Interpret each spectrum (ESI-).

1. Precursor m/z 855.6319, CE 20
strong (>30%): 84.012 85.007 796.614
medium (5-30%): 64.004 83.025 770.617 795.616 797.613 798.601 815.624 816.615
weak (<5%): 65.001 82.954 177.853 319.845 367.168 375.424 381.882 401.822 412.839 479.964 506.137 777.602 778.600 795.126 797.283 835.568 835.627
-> Neutral losses: C2H4O2 to 795.616. Retention time: 11.2 min.

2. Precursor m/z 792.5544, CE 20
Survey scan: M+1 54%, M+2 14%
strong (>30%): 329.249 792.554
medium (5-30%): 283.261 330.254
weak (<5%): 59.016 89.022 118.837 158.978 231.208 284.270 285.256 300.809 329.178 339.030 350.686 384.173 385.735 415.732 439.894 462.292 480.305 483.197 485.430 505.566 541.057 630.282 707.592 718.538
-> Probably PE 40:5, C45H80NO8P, as [M-H]-. Retention time: 11.2 min.
Fragment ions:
792.554 = C45H79NO8P- precursor
505.566 = C36H73-
480.305 = C23H47NO7P-
329.249 = C22H33O2-
285.256 = C21H33-
283.261 = C18H35O2-

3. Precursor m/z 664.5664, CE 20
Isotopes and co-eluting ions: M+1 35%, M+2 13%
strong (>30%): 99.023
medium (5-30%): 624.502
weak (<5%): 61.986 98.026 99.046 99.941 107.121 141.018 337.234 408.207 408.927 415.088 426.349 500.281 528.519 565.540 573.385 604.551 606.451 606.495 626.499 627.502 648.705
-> Candidate ion formulas, none certain: C37H79NO6P- (56% of fragment height); C44H74NO3- (52% of fragment height). Retention time: 11.3 min.

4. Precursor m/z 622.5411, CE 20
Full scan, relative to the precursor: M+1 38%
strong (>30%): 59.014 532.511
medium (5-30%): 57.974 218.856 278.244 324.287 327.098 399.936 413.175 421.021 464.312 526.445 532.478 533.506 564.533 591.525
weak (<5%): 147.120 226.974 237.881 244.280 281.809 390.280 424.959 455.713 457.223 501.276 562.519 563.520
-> Best ion formula, uncertain: C38H72NO5-. Retention time: 11.4 min.
Fragment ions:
564.533 = C36H70NO3-
562.519 = C36H68NO3-
532.511 = C35H66NO2-
532.478 = C34H62NO3-
526.445 = C31H60NO5-
324.287 = C20H38NO2-
59.014 = C2H3O2-

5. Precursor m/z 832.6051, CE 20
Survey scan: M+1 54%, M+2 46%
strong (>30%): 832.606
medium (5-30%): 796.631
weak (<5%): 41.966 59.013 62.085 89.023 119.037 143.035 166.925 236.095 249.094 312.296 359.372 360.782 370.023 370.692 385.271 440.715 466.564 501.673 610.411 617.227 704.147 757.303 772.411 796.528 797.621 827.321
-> Neutral losses: HCl to 796.631. Retention time: 11.4 min.

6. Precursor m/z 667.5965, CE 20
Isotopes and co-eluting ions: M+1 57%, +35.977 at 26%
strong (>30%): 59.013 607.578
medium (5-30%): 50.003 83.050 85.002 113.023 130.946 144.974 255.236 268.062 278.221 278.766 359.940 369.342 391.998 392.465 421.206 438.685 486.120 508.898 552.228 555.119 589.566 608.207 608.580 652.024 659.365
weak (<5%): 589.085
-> Neutral losses: C2H4O2 to 607.578. Candidate ion formulas, none certain: C40H79N2O5- (49% of fragment height). Retention time: 11.4 min.

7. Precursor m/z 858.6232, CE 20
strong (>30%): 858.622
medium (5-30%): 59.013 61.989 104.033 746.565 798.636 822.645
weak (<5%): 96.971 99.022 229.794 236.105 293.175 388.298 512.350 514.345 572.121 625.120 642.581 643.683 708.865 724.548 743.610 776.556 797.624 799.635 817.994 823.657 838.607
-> Neutral losses: HCl to 822.645. Retention time: 11.4 min.

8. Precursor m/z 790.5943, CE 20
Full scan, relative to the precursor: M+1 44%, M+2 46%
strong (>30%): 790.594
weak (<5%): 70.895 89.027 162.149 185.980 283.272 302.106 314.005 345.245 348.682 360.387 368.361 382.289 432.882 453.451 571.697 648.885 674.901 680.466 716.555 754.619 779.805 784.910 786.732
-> Neutral losses: HCl to 754.619. Retention time: 11.5 min.

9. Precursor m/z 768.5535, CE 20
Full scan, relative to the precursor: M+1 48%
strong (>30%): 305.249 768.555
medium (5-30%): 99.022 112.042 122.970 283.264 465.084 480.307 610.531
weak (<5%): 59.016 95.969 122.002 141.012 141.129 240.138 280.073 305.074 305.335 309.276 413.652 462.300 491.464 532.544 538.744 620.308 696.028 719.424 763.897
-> Likely formula C43H80NO8P ([M-H]-, ion C43H79NO8P-). Retention time: 11.5 min.
Fragment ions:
768.555 = C43H79NO8P- precursor
610.531 = C37H73NO3P-
532.544 = C36H70NO-
480.307 = C23H47NO7P-
462.300 = C23H45NO6P-
309.276 = C20H37O2-
305.249 = C20H33O2-
283.264 = C18H35O2-
141.129 = C9H17O-
122.002 = C2H5NO3P-

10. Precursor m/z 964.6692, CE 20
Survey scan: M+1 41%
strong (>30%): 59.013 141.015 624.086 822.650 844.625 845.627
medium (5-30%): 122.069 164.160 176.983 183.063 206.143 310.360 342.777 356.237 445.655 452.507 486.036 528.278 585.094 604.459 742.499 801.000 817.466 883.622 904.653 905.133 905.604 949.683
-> Neutral losses: C2H4O2 to 904.653. Retention time: 11.5 min.

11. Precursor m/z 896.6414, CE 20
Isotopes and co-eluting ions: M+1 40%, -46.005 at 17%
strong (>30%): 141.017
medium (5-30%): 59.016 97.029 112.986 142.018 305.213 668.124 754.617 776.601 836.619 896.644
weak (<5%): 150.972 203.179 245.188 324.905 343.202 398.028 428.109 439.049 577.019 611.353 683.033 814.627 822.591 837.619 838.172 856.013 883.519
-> Neutral losses: C2H4O2 to 836.619. Retention time: 11.5 min.

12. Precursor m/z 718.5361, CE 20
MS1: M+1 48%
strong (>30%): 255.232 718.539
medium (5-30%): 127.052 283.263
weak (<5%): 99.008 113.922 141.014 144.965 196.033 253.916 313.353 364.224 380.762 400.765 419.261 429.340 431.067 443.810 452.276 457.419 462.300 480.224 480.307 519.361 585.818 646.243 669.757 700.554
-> Likely formula C39H78NO8P ([M-H]-, ion C39H77NO8P-). Retention time: 11.5 min.
Fragment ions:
718.539 = C39H77NO8P- precursor
480.307 = C23H47NO7P-
462.300 = C23H45NO6P-
283.263 = C18H35O2-
255.232 = C16H31O2-
127.052 = C3H12O3P-
99.008 = C4H3O3-

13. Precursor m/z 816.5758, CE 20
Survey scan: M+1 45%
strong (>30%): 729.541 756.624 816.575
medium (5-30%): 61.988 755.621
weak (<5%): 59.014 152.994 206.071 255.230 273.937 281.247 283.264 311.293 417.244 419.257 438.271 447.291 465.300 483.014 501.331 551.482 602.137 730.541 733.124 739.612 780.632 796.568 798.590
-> Best ion formula, uncertain: C44H83NO10P-. Retention time: 11.5 min.
Fragment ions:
816.575 = C44H83NO10P- precursor
729.541 = C41H78O8P-
311.293 = C20H39O2-
283.264 = C18H35O2-
281.247 = C18H33O2-
152.994 = C3H6O5P-
59.014 = C2H3O2-

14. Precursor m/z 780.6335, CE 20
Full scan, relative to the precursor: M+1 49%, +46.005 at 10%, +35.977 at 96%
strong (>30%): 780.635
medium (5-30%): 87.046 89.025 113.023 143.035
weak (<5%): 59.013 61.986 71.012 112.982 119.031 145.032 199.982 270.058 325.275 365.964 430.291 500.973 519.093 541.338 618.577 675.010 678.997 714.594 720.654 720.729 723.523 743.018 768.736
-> Best ion formula, uncertain: C46H86NO8-. Retention time: 11.5 min.
Fragment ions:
780.635 = C46H86NO8- precursor
714.594 = C41H80NO8-
618.577 = C40H76NO3-
325.275 = C20H37O3-
143.035 = C6H7O4-
113.023 = C5H5O3-
89.025 = C3H5O3-
87.046 = C4H7O2-
71.012 = C3H3O2-
59.013 = C2H3O2-

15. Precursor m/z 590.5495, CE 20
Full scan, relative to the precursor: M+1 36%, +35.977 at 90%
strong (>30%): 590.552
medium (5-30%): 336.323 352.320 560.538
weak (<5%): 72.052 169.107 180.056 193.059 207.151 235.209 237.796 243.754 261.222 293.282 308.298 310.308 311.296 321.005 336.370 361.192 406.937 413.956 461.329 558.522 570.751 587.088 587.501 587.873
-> Probably Cer 38:2;O2, C38H73NO3, as [M-H]-. Retention time: 11.5 min.
Fragment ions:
590.552 = C38H72NO3- precursor
560.538 = C37H70NO2-
558.522 = C37H68NO2-
352.320 = C22H42NO2-
336.323 = C22H42NO-
311.296 = C20H39O2-
310.308 = C20H40NO-
308.298 = C20H38NO-
293.282 = C20H37O-
261.222 = C18H29O-

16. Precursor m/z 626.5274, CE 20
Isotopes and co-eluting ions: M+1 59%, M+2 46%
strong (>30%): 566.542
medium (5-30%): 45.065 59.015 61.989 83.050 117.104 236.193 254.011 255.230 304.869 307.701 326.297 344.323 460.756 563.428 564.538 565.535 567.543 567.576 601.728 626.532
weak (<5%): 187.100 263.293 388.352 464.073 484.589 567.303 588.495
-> Best ion formula, uncertain: C38H73ClNO3-. Another ion of the same compound would help confirm this. Retention time: 11.5 min.
Fragment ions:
626.532 = C38H73ClNO3- precursor
564.538 = C36H70NO3-
255.230 = C16H31O2-
83.050 = C5H7O-
59.015 = C2H3O2-

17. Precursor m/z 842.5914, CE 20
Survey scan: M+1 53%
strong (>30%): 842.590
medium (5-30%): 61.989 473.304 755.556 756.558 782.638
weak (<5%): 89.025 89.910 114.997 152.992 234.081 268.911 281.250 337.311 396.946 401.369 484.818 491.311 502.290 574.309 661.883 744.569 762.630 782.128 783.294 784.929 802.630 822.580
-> Best ion formula, uncertain: C46H85NO10P-. Retention time: 11.6 min.
Fragment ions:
842.590 = C46H85NO10P- precursor
762.630 = C46H84NO7-
755.556 = C43H80O8P-
574.309 = C28H49NO9P-
502.290 = C25H45NO7P-
491.311 = C25H48O7P-
473.304 = C25H46O6P-
337.311 = C22H41O2-
281.250 = C18H33O2-
89.025 = C3H5O3-

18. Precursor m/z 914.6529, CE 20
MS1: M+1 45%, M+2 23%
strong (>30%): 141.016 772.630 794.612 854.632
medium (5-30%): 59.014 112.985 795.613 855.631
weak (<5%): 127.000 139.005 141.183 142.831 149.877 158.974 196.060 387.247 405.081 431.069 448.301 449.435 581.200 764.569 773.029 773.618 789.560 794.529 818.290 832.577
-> Neutral losses: C2H4O2 to 854.632. Retention time: 11.6 min.

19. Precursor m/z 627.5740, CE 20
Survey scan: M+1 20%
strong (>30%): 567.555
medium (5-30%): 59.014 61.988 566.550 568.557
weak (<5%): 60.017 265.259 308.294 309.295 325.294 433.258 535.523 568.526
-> Neutral losses: C2H4O2 to 567.555. Retention time: 11.6 min.

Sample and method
Species named by the depositors: Mesocricetus auratus
Mass spectrometer: Agilent 6545 QTOF
Run details: chromatography: Reversed phase; Agilent InfinityLab Poroshell 120 EC-C18 (100 x 3mm,2.7um); material: Brain
Data set: Advanced Lipidomics Using UHPLC-ESI-QTOF-MS/MS Reveals Novel Lipids in Hibernating Syrian Hamsters
